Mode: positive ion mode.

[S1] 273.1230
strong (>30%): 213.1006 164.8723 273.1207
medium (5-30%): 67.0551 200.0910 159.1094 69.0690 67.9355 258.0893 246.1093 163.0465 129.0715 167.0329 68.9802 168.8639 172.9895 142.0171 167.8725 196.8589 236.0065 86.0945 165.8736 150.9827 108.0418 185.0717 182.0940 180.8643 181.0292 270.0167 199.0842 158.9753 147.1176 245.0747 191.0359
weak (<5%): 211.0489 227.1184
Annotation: Tentative composition C15H17N2O3+. Some main peaks are unassigned, so the spectrum may be mixed.

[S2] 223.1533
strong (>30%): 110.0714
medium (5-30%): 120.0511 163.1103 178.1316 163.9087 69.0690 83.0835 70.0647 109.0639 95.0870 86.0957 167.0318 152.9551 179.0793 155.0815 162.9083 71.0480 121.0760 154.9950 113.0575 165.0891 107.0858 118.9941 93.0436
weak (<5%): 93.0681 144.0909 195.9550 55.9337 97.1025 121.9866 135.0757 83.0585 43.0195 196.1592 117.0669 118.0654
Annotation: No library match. No confident formula. Neutral losses: CH3NO to 178.1316. By mass alone: 107.0858 C8H11+, 86.0957 C5H12N+, 70.0647 C4H8N+. Possible markers: 70.0647 (proline immonium).

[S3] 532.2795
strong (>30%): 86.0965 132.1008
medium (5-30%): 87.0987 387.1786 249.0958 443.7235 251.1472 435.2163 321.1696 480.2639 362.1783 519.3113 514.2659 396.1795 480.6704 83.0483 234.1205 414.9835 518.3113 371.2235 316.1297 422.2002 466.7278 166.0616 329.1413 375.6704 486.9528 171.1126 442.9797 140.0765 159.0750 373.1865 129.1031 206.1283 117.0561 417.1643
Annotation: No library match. No confident formula. Neutral losses: H2O to 514.2659. By mass alone: 129.1031 C6H13N2O+, 86.0965 C5H12N+. Possible markers: 86.0965 (leucine or isoleucine immonium).

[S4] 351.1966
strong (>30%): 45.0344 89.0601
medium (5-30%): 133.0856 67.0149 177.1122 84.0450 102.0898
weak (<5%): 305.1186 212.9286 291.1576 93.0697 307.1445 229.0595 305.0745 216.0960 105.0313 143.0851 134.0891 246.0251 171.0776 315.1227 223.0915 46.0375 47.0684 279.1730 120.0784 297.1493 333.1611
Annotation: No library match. No confident formula. By mass alone: 89.0601 C4H9O2+, 84.0450 C4H6NO+, 45.0344 C2H5O+. Possible markers: 89.0601 (polyethylene glycol unit).

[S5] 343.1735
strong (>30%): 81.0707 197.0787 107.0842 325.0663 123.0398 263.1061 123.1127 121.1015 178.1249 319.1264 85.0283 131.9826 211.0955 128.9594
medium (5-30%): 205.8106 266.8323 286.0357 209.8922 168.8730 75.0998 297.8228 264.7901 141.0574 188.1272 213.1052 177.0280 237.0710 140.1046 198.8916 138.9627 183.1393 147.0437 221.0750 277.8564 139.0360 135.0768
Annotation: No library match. No confident formula. By mass alone: 121.1015 C9H13+, 85.0283 C4H5O2+, 81.0707 C6H9+.

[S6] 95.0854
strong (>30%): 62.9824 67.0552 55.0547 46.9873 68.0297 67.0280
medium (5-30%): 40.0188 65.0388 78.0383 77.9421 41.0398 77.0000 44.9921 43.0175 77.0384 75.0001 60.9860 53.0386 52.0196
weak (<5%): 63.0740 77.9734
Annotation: The ion is C7H11+. A better scan would help confirm this. Some main peaks are unassigned, so the spectrum may be mixed.

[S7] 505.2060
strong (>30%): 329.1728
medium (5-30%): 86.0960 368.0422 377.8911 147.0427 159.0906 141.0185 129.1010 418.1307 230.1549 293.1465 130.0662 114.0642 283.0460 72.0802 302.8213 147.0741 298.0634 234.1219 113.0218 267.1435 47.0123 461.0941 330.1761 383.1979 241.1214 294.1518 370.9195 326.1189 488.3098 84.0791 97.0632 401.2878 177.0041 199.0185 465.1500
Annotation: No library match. No confident formula. Neutral losses: C6H8O6 to 329.1728. By mass alone: 130.0662 C9H8N+, 86.0960 C5H12N+, 72.0802 C4H10N+. Possible markers: 86.0960 (leucine or isoleucine immonium).

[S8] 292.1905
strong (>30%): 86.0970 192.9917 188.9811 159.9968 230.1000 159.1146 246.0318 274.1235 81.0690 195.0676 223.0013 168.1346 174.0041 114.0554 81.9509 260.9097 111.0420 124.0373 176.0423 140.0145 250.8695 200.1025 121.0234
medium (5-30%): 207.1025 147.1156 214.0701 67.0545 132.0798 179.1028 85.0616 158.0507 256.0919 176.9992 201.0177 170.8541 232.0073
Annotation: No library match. No confident formula. By mass alone: 114.0554 C5H8NO2+, 86.0970 C5H12N+, 67.0545 C5H7+. Possible markers: 86.0970 (leucine or isoleucine immonium).

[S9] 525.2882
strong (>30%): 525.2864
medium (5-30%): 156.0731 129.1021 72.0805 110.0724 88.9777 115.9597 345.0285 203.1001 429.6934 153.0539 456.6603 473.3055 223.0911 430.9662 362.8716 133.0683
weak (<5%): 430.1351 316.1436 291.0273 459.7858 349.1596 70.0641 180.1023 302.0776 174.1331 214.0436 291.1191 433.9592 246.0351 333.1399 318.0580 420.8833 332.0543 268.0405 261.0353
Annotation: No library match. No confident formula. By mass alone: 72.0805 C4H10N+, 70.0641 C4H8N+. Possible markers: 70.0641 (proline immonium).

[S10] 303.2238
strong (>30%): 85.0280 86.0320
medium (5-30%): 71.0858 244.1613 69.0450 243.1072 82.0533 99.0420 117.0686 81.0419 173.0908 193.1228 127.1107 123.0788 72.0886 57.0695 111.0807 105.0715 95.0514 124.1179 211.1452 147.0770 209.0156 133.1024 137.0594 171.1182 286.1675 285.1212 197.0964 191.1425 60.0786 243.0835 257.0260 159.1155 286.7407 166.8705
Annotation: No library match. No confident formula. By mass alone: 85.0280 C4H5O2+, 71.0858 C5H11+, 69.0450 C3H5N2+, 57.0695 C4H9+.

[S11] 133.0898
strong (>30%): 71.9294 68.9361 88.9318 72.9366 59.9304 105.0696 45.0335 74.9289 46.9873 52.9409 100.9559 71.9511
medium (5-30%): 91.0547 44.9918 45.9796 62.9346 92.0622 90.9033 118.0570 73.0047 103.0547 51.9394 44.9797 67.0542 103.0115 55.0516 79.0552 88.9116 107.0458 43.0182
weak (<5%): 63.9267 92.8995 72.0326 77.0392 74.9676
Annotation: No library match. No confident formula. By mass alone: 105.0696 C8H9+, 103.0547 C8H7+, 91.0547 C7H7+, 79.0552 C6H7+, 67.0542 C5H7+. Possible markers: 91.0547 (benzyl or tropylium).

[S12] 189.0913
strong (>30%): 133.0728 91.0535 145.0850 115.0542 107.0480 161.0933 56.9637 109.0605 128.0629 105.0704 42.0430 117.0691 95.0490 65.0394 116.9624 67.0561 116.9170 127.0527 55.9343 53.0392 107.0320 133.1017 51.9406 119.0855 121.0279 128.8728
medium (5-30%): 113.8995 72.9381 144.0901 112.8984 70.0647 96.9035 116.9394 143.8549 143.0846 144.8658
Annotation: The ion at 95.0490 would be the monomer if this is a proton-bound dimer. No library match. No confident formula. Neutral losses: CH2O2 to 143.0846, C5H8 to 121.0279. By mass alone: 133.1017 C10H13+, 119.0855 C9H11+, 115.0542 C9H7+, 105.0704 C8H9+, 70.0647 C4H8N+, 65.0394 C5H5+, 53.0392 C4H5+. Possible markers: 70.0647 (proline immonium).

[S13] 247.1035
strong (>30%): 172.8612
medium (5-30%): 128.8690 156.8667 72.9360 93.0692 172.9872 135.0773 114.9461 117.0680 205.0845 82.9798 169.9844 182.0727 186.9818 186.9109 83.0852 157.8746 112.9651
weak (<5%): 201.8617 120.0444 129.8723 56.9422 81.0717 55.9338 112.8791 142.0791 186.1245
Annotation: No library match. No confident formula. By mass alone: 93.0692 C7H9+, 83.0852 C6H11+.

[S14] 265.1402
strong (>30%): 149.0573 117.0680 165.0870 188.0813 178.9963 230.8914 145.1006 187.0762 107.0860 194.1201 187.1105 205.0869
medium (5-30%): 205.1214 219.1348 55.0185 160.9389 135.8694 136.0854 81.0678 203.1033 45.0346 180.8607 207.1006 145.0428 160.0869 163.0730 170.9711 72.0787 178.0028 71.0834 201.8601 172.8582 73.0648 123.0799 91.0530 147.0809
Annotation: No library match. No confident formula. Neutral losses: CH2O2 to 219.1348. By mass alone: 107.0860 C8H11+, 55.0185 C3H3O+, 45.0346 C2H5O+.

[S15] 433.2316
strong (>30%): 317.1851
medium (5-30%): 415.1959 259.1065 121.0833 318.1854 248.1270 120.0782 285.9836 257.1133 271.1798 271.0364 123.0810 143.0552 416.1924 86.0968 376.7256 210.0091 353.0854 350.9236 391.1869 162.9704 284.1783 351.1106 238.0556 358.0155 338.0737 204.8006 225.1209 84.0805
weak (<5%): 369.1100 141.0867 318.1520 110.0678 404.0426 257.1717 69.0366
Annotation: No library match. No confident formula. Neutral losses: C6H10O5 to 271.1798. By mass alone: 123.0810 C8H11O+, 86.0968 C5H12N+, 84.0805 C5H10N+.

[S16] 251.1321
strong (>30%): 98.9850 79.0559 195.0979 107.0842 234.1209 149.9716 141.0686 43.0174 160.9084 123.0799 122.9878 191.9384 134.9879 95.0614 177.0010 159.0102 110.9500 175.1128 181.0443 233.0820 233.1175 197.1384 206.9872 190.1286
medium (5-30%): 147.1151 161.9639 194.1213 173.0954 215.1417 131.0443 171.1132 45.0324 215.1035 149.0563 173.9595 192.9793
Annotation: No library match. No confident formula. By mass alone: 95.0614 C5H7N2+, 45.0324 C2H5O+, 43.0174 C2H3O+.

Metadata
Source: Homo sapiens
Acquired on: 6545 Q-TOF LC/MS
Study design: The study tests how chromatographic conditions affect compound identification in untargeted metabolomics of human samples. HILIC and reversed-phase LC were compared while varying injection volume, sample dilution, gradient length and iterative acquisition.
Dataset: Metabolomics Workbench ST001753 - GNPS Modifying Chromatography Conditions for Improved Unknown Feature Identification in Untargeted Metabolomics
Tags: GNPS
